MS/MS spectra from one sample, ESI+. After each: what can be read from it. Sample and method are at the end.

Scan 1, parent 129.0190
56.9618 (4)
96.9433 (2)
97.0034 (7)
100.9331 (9)
100.9950 (2)
110.9807 (4)
111.0070 (51) C5H3O3+
129.0190 (100) C5H5O4+ (precursor)
-> Ion C5H5O4+, likely [M+H]+ of C5H4O4; structure open. (p = 0.80). RT 2.3 min.
Chance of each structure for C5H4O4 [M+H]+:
2-hydroxyfuran-3-carboxylic acid, O=C(O)c1ccoc1O (0.05)
5-hydroxyfuran-2-carboxylic Acid, O=C(O)c1ccc(O)o1 (0.05)
4-hydroxyfuran-3-carboxylic acid, O=C(O)c1cocc1O (0.04)
none of these (0.86)

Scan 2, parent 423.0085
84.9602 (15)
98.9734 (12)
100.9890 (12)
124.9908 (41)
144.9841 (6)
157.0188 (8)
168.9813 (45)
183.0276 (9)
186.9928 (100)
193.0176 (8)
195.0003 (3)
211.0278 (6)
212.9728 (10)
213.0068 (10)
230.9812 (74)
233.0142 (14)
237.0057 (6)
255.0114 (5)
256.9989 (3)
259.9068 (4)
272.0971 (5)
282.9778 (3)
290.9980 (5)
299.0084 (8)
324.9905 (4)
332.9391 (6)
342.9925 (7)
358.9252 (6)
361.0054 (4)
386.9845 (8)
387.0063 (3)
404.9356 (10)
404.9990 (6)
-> Reads as metal adduct ion. (p = 0.51). RT 2.3 min.

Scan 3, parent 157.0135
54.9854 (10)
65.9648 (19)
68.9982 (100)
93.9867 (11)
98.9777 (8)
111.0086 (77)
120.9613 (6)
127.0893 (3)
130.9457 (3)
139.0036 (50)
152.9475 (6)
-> Ion formula C6H5O5+; adduct and structure open. This scan alone may not settle the call. RT 2.3 min.

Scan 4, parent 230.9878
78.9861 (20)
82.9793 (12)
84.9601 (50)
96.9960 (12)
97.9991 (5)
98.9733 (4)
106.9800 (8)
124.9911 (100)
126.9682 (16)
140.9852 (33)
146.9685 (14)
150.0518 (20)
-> Reads as inorganic or metal-containing ion. (p = 0.80). RT 2.3 min.

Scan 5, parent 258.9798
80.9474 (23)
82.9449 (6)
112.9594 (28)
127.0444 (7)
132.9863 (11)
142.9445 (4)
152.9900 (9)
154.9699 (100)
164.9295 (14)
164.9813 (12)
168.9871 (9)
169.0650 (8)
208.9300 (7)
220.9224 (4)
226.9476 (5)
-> Reads as inorganic or metal-containing ion. (p = 0.80). RT 2.3 min.

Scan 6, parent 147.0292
60.0480 (6)
68.9817 (16)
68.9968 (100) C3HO2+
84.0460 (35)
86.9892 (4)
87.0072 (24) C3H3O3+
111.0051 (18)
114.9850 (7)
129.0199 (9)
130.0499 (22)
-> [M+H]+ of C5H6O5, probably Acetonedicarboxylic acid, O=C(O)CC(=O)CC(=O)O. This scan alone may not settle the call. (p = 0.75). RT 2.3 min.
Chance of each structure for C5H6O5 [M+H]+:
Acetonedicarboxylic acid, O=C(O)CC(=O)CC(=O)O (0.75)
none of these (0.25)

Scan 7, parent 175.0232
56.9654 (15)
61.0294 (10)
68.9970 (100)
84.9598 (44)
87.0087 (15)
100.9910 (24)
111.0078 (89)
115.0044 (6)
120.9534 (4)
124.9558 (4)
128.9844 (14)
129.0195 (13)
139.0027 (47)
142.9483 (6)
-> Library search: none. Formula: undetermined. Losses from the precursor: 2 H2O to 139.0027. RT 2.3 min.

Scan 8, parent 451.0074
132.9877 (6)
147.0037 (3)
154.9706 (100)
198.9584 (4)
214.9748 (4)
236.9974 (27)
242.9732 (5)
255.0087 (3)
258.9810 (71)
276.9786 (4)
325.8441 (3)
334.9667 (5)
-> Reads as inorganic or metal-containing ion. (p = 0.80). RT 2.3 min.

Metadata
Organism or sample type: Mus musculus
Acquired on: 6545 Q-TOF LC/MS
Material: bronchoalveolar lavage fluid
Treatment: ARDS, sham treatment
Extract: chloroform-methanol-water (1:3:1)
Health: ARDS
Latitude and longitude as deposited: 40.00 N, 83.02 W
Dataset: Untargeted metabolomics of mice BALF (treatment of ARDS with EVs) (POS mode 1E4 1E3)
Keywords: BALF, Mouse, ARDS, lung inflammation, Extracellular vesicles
